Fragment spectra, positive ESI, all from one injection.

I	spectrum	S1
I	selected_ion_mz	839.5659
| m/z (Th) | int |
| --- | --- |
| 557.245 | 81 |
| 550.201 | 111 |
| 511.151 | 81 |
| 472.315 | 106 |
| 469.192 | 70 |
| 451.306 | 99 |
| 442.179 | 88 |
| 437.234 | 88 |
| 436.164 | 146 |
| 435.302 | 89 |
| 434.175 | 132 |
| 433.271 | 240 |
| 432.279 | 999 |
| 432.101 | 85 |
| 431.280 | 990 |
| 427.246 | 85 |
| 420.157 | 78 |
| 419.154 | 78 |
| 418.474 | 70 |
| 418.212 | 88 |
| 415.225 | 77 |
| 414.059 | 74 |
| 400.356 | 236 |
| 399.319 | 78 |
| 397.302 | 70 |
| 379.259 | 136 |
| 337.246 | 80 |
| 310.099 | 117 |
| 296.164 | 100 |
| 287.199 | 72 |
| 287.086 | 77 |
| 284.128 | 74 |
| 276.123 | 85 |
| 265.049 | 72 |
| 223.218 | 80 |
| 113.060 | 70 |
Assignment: Tentative composition C48H80NaO10+. Eluted at 13.7 min.

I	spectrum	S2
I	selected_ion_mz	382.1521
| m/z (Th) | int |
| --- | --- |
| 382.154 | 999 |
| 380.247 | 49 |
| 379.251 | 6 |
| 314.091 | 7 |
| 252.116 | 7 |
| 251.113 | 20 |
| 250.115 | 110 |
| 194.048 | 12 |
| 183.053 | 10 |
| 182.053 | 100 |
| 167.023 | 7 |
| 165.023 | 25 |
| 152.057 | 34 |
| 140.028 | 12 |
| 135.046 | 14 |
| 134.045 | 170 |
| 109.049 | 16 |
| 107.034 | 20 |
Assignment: [M+H]+ of C16H23N5O4S, probably CSc1nc(NCC=C(C)C)c2ncn(C3OC(CO)C(O)C3O)c2n1. Likely class: Purine nucleosides. Eluted at 13.7 min.
Candidates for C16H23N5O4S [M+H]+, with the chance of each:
CSc1nc(NCC=C(C)C)c2ncn(C3OC(CO)C(O)C3O)c2n1: 0.72
none of these: 0.28

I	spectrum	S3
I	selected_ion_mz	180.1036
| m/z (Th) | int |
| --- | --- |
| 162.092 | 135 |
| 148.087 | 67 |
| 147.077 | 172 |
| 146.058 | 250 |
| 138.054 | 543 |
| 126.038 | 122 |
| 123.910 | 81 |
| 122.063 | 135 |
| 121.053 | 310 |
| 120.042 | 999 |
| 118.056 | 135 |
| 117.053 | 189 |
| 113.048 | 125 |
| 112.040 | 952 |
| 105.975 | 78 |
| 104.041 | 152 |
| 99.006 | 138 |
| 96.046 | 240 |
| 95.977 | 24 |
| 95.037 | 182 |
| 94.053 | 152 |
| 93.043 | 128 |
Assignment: Mass differences fit H2O to 162.092, C5H8 to 112.040. Tentative composition C10H14NO2+. This scan alone may not settle the call. Much of the strong signal is not assigned to this ion. Eluted at 13.7 min.

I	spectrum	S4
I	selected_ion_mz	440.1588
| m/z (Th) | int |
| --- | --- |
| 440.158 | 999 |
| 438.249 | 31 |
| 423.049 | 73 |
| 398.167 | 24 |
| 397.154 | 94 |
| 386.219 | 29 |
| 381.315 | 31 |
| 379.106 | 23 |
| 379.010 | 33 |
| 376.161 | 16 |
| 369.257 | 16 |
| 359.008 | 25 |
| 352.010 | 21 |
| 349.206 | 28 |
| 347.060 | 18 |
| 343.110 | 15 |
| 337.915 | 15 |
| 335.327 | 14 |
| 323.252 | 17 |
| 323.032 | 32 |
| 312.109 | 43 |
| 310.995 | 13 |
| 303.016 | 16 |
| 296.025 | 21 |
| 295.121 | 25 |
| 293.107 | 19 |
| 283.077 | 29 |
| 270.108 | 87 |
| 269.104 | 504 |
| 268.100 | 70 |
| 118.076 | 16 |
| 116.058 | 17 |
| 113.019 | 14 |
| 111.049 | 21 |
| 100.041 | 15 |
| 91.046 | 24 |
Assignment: Mass differences fit HNCO to 397.154. [M+H]+ of C26H21N3O4; best candidate, uncertain: Lestaurtinib, CC12OC(CC1(O)CO)n1c3ccccc3c3c4c(c5c6ccccc6n2c5c31)CNC4=O. Eluted at 13.7 min.
Candidates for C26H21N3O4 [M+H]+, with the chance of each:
Lestaurtinib, CC12OC(CC1(O)CO)n1c3ccccc3c3c4c(c5c6ccccc6n2c5c31)CNC4=O: 0.58
Streptocarbazole C, CC1OC2CC(O)(C1O)n1c3ccccc3c3c4c(c5c6ccccc6n2c5c31)C(=O)NC4: 0.04
CC12OCC(n3c4ccccc4c4c5c(c6c7ccccc7n1c6c43)CNC5=O)C2(O)CO: 0.04
CC12OC(CC(O)C1O)n1c3ccccc3c3c4c(c5c6ccccc6n2c5c31)CNC4=O: 0.03
none of these: 0.31

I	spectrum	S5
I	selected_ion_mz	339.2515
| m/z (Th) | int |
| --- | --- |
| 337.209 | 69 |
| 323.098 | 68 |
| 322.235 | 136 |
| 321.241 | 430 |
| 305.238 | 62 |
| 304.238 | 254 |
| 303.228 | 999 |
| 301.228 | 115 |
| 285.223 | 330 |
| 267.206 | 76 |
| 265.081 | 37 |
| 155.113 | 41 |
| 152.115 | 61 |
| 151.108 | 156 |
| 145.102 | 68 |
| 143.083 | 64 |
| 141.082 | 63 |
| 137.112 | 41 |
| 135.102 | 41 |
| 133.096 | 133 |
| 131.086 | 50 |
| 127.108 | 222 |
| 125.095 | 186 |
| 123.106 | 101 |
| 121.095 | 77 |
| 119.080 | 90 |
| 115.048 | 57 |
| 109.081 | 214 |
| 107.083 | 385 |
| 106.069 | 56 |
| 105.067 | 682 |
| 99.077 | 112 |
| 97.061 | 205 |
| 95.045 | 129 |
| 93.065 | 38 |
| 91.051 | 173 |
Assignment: Mass differences fit H2O to 321.241, 2 H2O to 303.228. Composition C20H35O4+; not identified further. Much of the strong signal is not assigned to this ion. Eluted at 13.8 min.

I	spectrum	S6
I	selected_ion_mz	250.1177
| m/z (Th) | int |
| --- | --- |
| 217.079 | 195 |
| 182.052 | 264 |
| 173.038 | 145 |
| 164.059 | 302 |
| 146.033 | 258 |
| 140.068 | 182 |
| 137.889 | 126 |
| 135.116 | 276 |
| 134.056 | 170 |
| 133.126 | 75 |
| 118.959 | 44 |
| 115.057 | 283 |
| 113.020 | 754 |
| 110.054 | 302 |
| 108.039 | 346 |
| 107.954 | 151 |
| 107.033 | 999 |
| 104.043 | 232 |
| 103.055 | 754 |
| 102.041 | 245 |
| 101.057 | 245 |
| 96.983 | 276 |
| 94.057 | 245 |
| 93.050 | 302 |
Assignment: Formula candidates: C12H16N3O3+ (61% of fragment height). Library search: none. Eluted at 13.8 min.

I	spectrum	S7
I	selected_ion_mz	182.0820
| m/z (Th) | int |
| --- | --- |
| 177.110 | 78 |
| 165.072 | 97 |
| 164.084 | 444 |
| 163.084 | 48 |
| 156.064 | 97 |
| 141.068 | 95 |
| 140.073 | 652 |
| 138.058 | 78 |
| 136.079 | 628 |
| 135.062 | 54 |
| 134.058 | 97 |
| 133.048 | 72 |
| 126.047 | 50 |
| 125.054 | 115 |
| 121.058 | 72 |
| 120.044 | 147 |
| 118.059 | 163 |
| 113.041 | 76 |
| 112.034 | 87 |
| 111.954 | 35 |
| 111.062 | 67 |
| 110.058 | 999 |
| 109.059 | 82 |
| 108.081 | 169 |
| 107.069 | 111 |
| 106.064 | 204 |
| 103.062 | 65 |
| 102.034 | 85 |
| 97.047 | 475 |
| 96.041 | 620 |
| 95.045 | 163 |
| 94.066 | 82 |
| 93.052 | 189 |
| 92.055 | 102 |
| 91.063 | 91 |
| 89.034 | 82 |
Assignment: Mass differences fit C2H2O3 to 108.081. C9H12NO3+; most likely C9H11NO3 as [M+H]+. No structure assigned. Much of the strong signal is not assigned to this ion. Eluted at 13.8 min.

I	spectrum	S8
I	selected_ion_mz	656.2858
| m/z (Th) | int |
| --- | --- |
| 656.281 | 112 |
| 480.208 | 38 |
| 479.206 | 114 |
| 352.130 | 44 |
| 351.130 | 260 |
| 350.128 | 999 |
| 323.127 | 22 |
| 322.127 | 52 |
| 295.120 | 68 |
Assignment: Formula candidates: C38H42NO9+ (96% of fragment height). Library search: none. Eluted at 13.8 min.

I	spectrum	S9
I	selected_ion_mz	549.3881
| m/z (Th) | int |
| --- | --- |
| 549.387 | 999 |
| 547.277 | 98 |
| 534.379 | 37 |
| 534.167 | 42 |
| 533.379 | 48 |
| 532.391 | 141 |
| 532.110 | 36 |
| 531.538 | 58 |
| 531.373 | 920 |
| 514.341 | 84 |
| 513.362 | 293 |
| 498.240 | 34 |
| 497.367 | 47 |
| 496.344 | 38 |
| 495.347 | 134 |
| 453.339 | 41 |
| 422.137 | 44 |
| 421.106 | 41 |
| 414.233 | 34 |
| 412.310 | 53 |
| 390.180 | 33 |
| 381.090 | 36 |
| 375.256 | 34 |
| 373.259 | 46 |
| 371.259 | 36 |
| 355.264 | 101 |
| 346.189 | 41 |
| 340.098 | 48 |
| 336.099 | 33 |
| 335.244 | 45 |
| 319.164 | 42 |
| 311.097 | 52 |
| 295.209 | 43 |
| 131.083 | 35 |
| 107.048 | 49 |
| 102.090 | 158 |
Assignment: Mass differences fit H2O to 531.373, 2 H2O to 513.362. Formula: undetermined. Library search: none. Eluted at 13.9 min.

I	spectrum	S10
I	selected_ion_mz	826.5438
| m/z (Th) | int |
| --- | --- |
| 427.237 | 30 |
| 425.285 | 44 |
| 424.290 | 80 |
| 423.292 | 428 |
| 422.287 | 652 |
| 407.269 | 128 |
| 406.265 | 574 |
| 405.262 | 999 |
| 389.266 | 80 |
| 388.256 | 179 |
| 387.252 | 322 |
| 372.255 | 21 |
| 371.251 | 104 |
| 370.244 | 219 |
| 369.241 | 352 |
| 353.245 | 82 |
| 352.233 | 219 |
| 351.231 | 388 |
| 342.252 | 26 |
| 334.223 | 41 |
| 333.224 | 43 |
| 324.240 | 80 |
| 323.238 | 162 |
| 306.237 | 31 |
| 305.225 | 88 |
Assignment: Tentatively 3a-7,12-diketo-cholanic-acid, CC(CCC(=O)O)C1CCC2C3C(=O)CC4CC(O)CCC4(C)C3CC(=O)C12C or a related isomer (C24H36O5, [2M+NH4]+). Likely class: Steroids and steroid derivatives. This ion alone may not settle the call. Eluted at 14.0 min.

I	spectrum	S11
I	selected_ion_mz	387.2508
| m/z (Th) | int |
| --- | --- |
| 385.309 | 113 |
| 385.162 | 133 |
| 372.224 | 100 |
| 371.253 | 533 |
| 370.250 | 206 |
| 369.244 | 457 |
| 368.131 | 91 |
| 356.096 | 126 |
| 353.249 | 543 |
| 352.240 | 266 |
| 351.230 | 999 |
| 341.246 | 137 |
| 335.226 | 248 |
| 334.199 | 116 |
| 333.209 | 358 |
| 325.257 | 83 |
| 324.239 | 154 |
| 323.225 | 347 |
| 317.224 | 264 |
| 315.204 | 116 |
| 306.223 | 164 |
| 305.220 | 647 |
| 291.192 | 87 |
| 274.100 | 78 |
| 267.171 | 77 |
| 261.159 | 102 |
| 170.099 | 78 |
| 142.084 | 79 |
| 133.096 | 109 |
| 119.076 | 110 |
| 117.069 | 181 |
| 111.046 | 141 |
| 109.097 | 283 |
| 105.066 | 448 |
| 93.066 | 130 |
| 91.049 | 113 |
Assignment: Mass differences fit 2 H2O to 351.230, CH2O2 to 341.246. Composition C24H35O4+; not identified further. Possibly formed in the source. Much of the strong signal is not assigned to this ion. Eluted at 14.0 min.

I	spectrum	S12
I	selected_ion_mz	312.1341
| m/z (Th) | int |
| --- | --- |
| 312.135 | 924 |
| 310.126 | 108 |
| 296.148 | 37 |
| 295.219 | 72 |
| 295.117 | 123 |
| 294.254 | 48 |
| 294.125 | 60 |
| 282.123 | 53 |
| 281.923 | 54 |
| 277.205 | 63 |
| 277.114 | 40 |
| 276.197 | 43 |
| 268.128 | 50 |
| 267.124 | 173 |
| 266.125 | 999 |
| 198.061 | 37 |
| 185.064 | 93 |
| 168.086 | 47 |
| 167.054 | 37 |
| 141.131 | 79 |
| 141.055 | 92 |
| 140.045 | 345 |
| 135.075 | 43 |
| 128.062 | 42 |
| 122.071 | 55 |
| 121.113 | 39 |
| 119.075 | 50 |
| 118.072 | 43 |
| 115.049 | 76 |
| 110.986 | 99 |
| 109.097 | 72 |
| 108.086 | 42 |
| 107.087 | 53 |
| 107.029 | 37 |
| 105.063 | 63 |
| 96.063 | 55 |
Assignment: Mass differences fit CH2O2 to 266.125. C17H18N3O3+; most likely C17H17N3O3 as [M+H]+. No structure assigned. Eluted at 14.0 min.

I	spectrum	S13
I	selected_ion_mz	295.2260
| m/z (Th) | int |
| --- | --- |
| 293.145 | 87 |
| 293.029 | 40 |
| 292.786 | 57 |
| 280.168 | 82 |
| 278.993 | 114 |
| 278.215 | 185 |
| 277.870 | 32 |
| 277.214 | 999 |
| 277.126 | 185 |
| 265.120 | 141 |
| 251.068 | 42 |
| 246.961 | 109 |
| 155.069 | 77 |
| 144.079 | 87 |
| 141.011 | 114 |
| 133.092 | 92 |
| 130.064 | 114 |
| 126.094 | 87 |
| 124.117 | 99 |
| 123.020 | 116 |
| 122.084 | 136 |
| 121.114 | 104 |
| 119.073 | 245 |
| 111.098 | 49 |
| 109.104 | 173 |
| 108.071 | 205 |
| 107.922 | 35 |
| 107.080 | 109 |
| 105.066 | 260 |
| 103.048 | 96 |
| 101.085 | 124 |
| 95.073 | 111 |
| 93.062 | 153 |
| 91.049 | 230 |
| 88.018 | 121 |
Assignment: Mass differences fit H2O to 277.214. Tentative composition C18H31O3+. This scan alone may not settle the call. Much of the strong signal is not assigned to this ion. Eluted at 14.1 min.

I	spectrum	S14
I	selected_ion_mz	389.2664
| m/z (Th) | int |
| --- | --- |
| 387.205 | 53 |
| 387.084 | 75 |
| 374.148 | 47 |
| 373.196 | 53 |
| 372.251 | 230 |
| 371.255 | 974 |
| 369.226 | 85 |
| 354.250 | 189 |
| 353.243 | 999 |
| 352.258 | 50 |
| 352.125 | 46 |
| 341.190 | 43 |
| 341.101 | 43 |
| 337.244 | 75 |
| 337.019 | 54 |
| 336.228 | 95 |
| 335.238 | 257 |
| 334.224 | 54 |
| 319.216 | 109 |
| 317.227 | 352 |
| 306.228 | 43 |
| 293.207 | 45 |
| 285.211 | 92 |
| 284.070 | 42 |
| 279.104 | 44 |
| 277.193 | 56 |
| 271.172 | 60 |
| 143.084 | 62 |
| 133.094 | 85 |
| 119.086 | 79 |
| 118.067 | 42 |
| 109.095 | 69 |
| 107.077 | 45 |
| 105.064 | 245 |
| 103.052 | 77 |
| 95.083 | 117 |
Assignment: Mass differences fit H2O to 371.255, 2 H2O to 353.243. C24H37O4+; most likely C24H36O4 as [M+H]+. No structure assigned. Likely class: Steroids and steroid derivatives. Eluted at 14.1 min.

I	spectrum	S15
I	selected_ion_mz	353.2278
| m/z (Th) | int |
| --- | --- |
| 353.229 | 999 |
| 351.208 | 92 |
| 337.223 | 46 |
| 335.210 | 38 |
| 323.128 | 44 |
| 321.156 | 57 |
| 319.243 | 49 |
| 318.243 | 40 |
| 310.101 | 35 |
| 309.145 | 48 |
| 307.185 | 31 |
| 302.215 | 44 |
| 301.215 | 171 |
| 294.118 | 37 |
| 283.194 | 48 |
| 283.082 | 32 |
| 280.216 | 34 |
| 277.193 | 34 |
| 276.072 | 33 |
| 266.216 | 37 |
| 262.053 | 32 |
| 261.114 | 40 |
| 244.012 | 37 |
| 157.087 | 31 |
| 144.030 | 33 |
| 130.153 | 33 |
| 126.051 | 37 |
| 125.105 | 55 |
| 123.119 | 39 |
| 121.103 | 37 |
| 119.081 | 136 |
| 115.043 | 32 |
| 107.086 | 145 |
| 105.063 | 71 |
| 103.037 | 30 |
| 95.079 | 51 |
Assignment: Mass differences fit C2H6O to 307.185. Tentative composition C18H34NaO5+. This ion alone may not settle the call. Eluted at 14.2 min.

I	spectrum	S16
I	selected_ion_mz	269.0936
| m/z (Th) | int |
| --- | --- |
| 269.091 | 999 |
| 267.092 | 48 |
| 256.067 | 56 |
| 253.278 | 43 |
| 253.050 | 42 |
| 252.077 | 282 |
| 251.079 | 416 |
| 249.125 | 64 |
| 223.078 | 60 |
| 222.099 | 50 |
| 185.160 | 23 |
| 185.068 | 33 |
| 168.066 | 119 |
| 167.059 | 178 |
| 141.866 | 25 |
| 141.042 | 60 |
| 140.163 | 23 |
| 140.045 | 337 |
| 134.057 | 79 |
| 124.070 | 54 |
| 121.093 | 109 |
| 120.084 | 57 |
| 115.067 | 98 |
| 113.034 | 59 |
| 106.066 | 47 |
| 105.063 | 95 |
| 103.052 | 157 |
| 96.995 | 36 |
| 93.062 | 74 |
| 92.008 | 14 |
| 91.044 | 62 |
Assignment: Tentative composition C15H13N2O3+. This scan alone may not settle the call. Eluted at 14.3 min.

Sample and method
Organism or sample type: Bacillus subtilis
Instrument: micrOTOF-Q II
Medium: A1 liquid medium
Insecticidal activity class: A
Material: bacterial culture extract
Method: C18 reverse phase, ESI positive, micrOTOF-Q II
Extract: ethyl acetate
Study: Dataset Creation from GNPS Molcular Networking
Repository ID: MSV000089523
